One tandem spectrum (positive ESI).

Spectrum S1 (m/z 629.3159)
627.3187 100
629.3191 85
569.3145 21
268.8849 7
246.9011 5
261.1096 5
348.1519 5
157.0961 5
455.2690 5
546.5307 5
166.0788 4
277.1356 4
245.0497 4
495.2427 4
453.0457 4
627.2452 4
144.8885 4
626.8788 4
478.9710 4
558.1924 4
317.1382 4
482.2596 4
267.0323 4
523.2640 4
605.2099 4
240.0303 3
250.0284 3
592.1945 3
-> Tentative composition C26H54KO14+. Another ion of the same compound would help confirm this. tR 2.1 min.

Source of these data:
Sample origin: Homo sapiens
Acquired on: maXis
Preparation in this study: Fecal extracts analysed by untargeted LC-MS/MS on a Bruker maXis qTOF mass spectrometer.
Sample: method: maXis qTOF LC-MS/MS; material: feces; plant types per week: fewer than 5
Title: Feature-Based Molecular Networking Workshop - American Gut subset with metadata for plant consumption
